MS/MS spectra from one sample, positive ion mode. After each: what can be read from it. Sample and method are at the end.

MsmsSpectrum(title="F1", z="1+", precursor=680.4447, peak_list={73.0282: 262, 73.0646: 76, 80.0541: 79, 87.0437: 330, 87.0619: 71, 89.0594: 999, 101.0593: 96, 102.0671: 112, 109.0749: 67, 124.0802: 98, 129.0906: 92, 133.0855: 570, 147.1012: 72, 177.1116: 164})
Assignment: By mass alone: 147.1012 C7H15O3+, 133.0855 C6H13O3+, 129.0906 C7H13O2+, 101.0593 C5H9O2+, 89.0594 C4H9O2+, 87.0437 C4H7O2+, 73.0646 C4H9O+, 73.0282 C3H5O2+. Commonly read as 133.0855 (polyethylene glycol unit), 89.0594 (polyethylene glycol unit), though other structures fit. RT 30.5 min.

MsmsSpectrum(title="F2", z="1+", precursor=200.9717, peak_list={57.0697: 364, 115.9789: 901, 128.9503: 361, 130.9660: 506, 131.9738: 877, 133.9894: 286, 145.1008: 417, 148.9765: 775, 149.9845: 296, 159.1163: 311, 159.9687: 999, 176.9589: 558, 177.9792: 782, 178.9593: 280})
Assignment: Reads as inorganic or metal-containing ion. RT 30.6 min.

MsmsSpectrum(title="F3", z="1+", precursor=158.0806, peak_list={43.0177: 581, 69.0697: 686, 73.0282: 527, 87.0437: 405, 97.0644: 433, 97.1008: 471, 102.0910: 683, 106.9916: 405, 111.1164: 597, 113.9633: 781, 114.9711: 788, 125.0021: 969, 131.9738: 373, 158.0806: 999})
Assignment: Tentative composition C7H12NO3+. This spectrum alone may not be enough to confirm it. RT 30.6 min.

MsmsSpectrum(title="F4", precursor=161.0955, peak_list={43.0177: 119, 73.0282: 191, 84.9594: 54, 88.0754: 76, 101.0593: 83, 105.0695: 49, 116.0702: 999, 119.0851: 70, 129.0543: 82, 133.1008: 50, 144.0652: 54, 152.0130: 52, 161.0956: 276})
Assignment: Composition C11H13O+; not identified further. May be an in-source fragment. Some main peaks are unassigned, so the spectrum may be mixed. RT 30.6 min.

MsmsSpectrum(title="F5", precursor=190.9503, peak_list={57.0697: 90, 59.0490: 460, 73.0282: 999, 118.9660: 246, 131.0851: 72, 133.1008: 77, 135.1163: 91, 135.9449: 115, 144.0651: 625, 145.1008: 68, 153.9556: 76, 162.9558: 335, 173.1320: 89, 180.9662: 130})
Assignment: Precursor loses CO to 162.9558. RT 30.6 min.

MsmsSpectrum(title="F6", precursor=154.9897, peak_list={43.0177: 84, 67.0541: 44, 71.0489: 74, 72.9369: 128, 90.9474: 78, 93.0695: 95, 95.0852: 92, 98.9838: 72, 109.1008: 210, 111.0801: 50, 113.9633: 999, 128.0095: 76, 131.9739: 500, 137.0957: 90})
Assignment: Probably not a sample metabolite as such: iron adduct ion, FeC4H7N2O+. RT 30.6 min.

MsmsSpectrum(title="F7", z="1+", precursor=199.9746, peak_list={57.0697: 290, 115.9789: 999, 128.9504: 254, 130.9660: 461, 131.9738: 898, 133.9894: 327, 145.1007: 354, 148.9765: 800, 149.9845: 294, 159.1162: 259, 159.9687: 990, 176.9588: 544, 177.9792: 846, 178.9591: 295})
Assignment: Reads as inorganic or metal-containing ion. RT 30.7 min.

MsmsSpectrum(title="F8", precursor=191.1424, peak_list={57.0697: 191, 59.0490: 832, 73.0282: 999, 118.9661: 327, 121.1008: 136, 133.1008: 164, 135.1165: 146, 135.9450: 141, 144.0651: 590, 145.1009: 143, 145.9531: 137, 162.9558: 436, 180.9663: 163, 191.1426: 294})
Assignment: Tentative composition C13H19O+. Some main peaks are unassigned, so the spectrum may be mixed. RT 30.7 min.

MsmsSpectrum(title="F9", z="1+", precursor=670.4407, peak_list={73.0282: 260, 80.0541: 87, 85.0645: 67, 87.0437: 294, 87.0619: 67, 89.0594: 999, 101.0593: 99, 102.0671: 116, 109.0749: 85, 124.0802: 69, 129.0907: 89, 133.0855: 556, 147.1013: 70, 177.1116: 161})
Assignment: By mass alone: 147.1013 C7H15O3+, 133.0855 C6H13O3+, 129.0907 C7H13O2+, 101.0593 C5H9O2+, 89.0594 C4H9O2+, 87.0437 C4H7O2+, 85.0645 C5H9O+, 73.0282 C3H5O2+. Commonly read as 133.0855 (polyethylene glycol unit), 89.0594 (polyethylene glycol unit), though other structures fit. RT 30.7 min.

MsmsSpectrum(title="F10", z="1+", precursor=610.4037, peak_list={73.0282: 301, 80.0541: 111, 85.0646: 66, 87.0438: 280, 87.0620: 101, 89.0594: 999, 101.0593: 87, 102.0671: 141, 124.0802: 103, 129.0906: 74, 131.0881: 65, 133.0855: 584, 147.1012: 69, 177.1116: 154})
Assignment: By mass alone: 147.1012 C7H15O3+, 133.0855 C6H13O3+, 129.0906 C7H13O2+, 101.0593 C5H9O2+, 89.0594 C4H9O2+, 87.0438 C4H7O2+, 85.0646 C5H9O+, 73.0282 C3H5O2+. Commonly read as 133.0855 (polyethylene glycol unit), 89.0594 (polyethylene glycol unit), though other structures fit. Candidate ion formulas, none certain: C30H61NO9P+, score 0.11. RT 30.7 min.

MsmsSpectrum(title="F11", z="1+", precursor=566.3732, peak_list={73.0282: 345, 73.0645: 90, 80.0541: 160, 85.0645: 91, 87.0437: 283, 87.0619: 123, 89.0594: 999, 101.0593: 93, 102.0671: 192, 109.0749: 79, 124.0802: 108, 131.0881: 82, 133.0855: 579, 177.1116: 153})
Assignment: By mass alone: 133.0855 C6H13O3+, 101.0593 C5H9O2+, 89.0594 C4H9O2+, 87.0437 C4H7O2+, 85.0645 C5H9O+, 73.0645 C4H9O+, 73.0282 C3H5O2+. Commonly read as 133.0855 (polyethylene glycol unit), 89.0594 (polyethylene glycol unit), though other structures fit. RT 30.7 min.

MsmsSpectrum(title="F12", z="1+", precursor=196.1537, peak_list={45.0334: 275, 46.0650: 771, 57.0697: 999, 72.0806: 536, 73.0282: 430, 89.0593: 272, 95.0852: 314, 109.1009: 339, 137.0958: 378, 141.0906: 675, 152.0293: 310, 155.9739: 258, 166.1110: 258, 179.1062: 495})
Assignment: Tentative composition C8H22NO4+. This spectrum alone may not be enough to confirm it. RT 30.7 min.

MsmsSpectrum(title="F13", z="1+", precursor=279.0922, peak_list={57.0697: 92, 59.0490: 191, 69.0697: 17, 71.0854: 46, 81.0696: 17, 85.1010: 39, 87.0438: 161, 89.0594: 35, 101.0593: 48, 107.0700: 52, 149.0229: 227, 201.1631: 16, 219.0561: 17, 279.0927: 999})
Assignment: Likely formula C18H15OP ([M+H]+, ion C18H16OP+). RT 30.7 min.

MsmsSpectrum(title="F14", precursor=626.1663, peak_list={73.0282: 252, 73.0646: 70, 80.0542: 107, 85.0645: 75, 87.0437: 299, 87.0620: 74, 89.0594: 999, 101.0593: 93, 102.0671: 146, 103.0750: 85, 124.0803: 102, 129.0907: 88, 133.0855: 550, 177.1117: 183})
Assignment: By mass alone: 133.0855 C6H13O3+, 129.0907 C7H13O2+, 103.0750 C5H11O2+, 101.0593 C5H9O2+, 89.0594 C4H9O2+, 87.0437 C4H7O2+, 85.0645 C5H9O+, 73.0646 C4H9O+, 73.0282 C3H5O2+. Commonly read as 133.0855 (polyethylene glycol unit), 89.0594 (polyethylene glycol unit), though other structures fit. Candidate ion formulas, none certain: C31H32NO11S+, score 0.20. RT 30.7 min.

MsmsSpectrum(title="F15", precursor=692.2053, peak_list={73.0282: (230, "C3H5O2+"), 80.0542: 73, 85.0645: (68, "C5H9O+"), 87.0438: (349, "C4H7O2+"), 89.0594: (999, "C4H9O2+"), 101.0593: (107, "C5H9O2+"), 102.0671: 121, 103.0750: (79, "C5H11O2+"), 117.0906: (65, "C6H13O2+"), 124.0802: 91, 129.0906: (87, "C7H13O2+"), 131.0881: 65, 133.0855: (601, "C6H13O3+"), 177.1116: (183, "C8H17O4+")})
Assignment: Tentative composition C30H35KN7O10+. RT 30.7 min.

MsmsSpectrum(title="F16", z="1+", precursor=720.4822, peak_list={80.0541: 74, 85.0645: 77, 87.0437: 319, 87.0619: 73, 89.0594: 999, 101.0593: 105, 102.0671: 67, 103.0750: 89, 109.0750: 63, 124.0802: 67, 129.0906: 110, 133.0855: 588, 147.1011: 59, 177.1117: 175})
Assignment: By mass alone: 147.1011 C7H15O3+, 133.0855 C6H13O3+, 129.0906 C7H13O2+, 103.0750 C5H11O2+, 101.0593 C5H9O2+, 89.0594 C4H9O2+, 87.0437 C4H7O2+, 85.0645 C5H9O+. Commonly read as 133.0855 (polyethylene glycol unit), 89.0594 (polyethylene glycol unit), though other structures fit. RT 30.8 min.

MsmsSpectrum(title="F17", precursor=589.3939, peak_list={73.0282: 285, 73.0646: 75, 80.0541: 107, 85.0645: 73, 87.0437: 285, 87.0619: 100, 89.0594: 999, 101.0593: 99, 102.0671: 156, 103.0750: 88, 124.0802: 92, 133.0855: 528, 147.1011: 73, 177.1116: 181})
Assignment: By mass alone: 147.1011 C7H15O3+, 133.0855 C6H13O3+, 103.0750 C5H11O2+, 101.0593 C5H9O2+, 89.0594 C4H9O2+, 87.0437 C4H7O2+, 85.0645 C5H9O+, 73.0646 C4H9O+, 73.0282 C3H5O2+. Commonly read as 133.0855 (polyethylene glycol unit), 89.0594 (polyethylene glycol unit), though other structures fit. Candidate ion formulas, none certain: C31H57O10+, score 0.10. RT 30.8 min.

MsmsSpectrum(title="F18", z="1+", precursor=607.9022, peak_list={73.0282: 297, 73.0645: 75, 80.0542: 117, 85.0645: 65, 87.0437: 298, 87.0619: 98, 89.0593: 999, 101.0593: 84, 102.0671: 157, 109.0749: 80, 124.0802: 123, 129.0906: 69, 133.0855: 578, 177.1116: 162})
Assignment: By mass alone: 133.0855 C6H13O3+, 129.0906 C7H13O2+, 101.0593 C5H9O2+, 89.0593 C4H9O2+, 87.0437 C4H7O2+, 85.0645 C5H9O+, 73.0645 C4H9O+, 73.0282 C3H5O2+. Commonly read as 133.0855 (polyethylene glycol unit), 89.0593 (polyethylene glycol unit), though other structures fit. RT 30.8 min.

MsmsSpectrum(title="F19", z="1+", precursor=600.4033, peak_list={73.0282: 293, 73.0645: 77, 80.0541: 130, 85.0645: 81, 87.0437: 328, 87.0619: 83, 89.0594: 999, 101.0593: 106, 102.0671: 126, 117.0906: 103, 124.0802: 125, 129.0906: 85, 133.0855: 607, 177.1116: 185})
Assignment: By mass alone: 133.0855 C6H13O3+, 129.0906 C7H13O2+, 117.0906 C6H13O2+, 101.0593 C5H9O2+, 89.0594 C4H9O2+, 87.0437 C4H7O2+, 85.0645 C5H9O+, 73.0645 C4H9O+, 73.0282 C3H5O2+. Commonly read as 133.0855 (polyethylene glycol unit), 89.0594 (polyethylene glycol unit), though other structures fit. RT 30.8 min.

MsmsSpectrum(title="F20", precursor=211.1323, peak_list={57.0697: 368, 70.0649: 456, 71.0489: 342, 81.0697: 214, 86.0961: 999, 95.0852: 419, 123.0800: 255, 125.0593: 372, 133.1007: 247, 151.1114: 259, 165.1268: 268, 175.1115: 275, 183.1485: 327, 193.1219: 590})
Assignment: Precursor loses H2O to 193.1219, 2 H2O to 175.1115, CH2O2 to 165.1268, C2H4O2 to 151.1114. By mass alone: 165.1268 C11H17O+, 151.1114 C10H15O+, 133.1007 C10H13+, 125.0593 C7H9O2+, 123.0800 C8H11O+, 95.0852 C7H11+, 86.0961 C5H12N+, 81.0697 C6H9+, 71.0489 C4H7O+, 57.0697 C4H9+. Commonly read as 86.0961 (leucine or isoleucine immonium), though other structures fit. RT 30.8 min.

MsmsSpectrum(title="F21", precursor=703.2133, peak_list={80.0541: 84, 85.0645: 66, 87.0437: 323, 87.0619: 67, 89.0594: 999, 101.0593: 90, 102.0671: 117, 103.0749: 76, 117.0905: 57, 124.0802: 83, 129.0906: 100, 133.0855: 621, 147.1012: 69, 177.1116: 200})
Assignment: By mass alone: 147.1012 C7H15O3+, 133.0855 C6H13O3+, 129.0906 C7H13O2+, 117.0905 C6H13O2+, 103.0749 C5H11O2+, 101.0593 C5H9O2+, 89.0594 C4H9O2+, 87.0437 C4H7O2+, 85.0645 C5H9O+. Commonly read as 133.0855 (polyethylene glycol unit), 89.0594 (polyethylene glycol unit), though other structures fit. Candidate ion formulas, none certain: C41H35O11+, score 0.19. RT 30.9 min.

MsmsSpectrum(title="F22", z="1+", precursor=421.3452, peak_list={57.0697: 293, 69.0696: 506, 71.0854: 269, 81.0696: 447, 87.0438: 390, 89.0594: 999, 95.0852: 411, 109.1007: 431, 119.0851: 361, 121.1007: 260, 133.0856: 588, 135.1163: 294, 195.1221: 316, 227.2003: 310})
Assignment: By mass alone: 135.1163 C10H15+, 133.0856 C6H13O3+, 121.1007 C9H13+, 119.0851 C9H11+, 109.1007 C8H13+, 95.0852 C7H11+, 89.0594 C4H9O2+, 87.0438 C4H7O2+, 81.0696 C6H9+, 71.0854 C5H11+, 69.0696 C5H9+, 57.0697 C4H9+. Commonly read as 133.0856 (polyethylene glycol unit), 89.0594 (polyethylene glycol unit), though other structures fit. RT 30.9 min.

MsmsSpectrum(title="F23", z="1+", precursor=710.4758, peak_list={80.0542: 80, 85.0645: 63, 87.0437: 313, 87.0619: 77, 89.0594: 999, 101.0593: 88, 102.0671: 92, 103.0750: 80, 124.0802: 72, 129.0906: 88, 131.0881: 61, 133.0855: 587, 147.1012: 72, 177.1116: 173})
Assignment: By mass alone: 147.1012 C7H15O3+, 133.0855 C6H13O3+, 129.0906 C7H13O2+, 103.0750 C5H11O2+, 101.0593 C5H9O2+, 89.0594 C4H9O2+, 87.0437 C4H7O2+, 85.0645 C5H9O+. Commonly read as 133.0855 (polyethylene glycol unit), 89.0594 (polyethylene glycol unit), though other structures fit. RT 30.9 min.

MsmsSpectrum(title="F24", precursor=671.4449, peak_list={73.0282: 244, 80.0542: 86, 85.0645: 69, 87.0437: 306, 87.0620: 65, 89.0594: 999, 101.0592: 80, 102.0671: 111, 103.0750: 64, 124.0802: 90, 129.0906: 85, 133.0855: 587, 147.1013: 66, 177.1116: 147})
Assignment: By mass alone: 147.1013 C7H15O3+, 133.0855 C6H13O3+, 129.0906 C7H13O2+, 103.0750 C5H11O2+, 101.0592 C5H9O2+, 89.0594 C4H9O2+, 87.0437 C4H7O2+, 85.0645 C5H9O+, 73.0282 C3H5O2+. Commonly read as 133.0855 (polyethylene glycol unit), 89.0594 (polyethylene glycol unit), though other structures fit. Candidate ion formulas, none certain: C35H63N2O10+, score 0.39; C38H64NaO8+, score 0.08. RT 30.9 min.

MsmsSpectrum(title="F25", z="1+", precursor=554.3682, peak_list={59.0490: (196, "C3H7O+"), 73.0282: (363, "C3H5O2+"), 80.0541: 138, 85.0646: (82, "C5H9O+"), 87.0437: (298, "C4H7O2+"), 87.0619: 115, 89.0594: 999, 101.0593: (93, "C5H9O2+"), 102.0671: 161, 109.0750: 86, 124.0802: 121, 129.0905: (70, "C7H13O2+"), 133.0855: 547, 177.1116: 161})
Assignment: Tentative composition C30H52NO8+. RT 30.9 min.

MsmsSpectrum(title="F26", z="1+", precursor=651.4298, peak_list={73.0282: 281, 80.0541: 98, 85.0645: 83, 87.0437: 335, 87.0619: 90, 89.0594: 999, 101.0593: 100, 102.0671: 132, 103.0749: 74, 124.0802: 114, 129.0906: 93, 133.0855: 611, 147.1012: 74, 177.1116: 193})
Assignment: By mass alone: 147.1012 C7H15O3+, 133.0855 C6H13O3+, 129.0906 C7H13O2+, 103.0749 C5H11O2+, 101.0593 C5H9O2+, 89.0594 C4H9O2+, 87.0437 C4H7O2+, 85.0645 C5H9O+, 73.0282 C3H5O2+. Commonly read as 133.0855 (polyethylene glycol unit), 89.0594 (polyethylene glycol unit), though other structures fit. Candidate ion formulas, none certain: C34H59N4O8+, score 0.39; C33H63O12+, score 0.17. RT 30.9 min.

MsmsSpectrum(title="F27", precursor=279.1792, peak_list={57.0697: (437, "C4H9+"), 59.0490: (859, "C3H7O+"), 71.0854: (168, "C5H11+"), 73.0283: (90, "C3H5O2+"), 74.0962: 99, 85.1009: (168, "C6H13+"), 87.0438: (921, "C4H7O2+"), 89.0594: (144, "C4H9O2+"), 95.0852: (75, "C7H11+"), 101.0594: (271, "C5H9O2+"), 107.0700: (205, "C4H11O3+"), 117.0907: (89, "C6H13O2+"), 149.0229: 999, 219.0564: 199})
Assignment: Composition C13H27O6+; not identified further. RT 30.9 min.

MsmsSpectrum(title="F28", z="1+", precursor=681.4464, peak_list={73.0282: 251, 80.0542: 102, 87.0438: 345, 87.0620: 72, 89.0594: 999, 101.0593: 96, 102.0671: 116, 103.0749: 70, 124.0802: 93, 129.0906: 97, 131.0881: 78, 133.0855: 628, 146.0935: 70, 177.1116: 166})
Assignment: By mass alone: 133.0855 C6H13O3+, 129.0906 C7H13O2+, 103.0749 C5H11O2+, 101.0593 C5H9O2+, 89.0594 C4H9O2+, 87.0438 C4H7O2+, 73.0282 C3H5O2+. Commonly read as 133.0855 (polyethylene glycol unit), 89.0594 (polyethylene glycol unit), though other structures fit. RT 30.9 min.

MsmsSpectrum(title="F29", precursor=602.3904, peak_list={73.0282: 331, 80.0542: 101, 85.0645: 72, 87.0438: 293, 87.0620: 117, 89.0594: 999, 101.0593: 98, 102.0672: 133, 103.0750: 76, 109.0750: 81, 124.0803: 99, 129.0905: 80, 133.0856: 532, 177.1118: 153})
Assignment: By mass alone: 133.0856 C6H13O3+, 129.0905 C7H13O2+, 103.0750 C5H11O2+, 101.0593 C5H9O2+, 89.0594 C4H9O2+, 87.0438 C4H7O2+, 85.0645 C5H9O+, 73.0282 C3H5O2+. Commonly read as 133.0856 (polyethylene glycol unit), 89.0594 (polyethylene glycol unit), though other structures fit. RT 31.0 min.

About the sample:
Organism or sample type: Archangium primigenium
Acquired on: Orbitrap Fusion
Method: Orbitrap Fusion
Dataset: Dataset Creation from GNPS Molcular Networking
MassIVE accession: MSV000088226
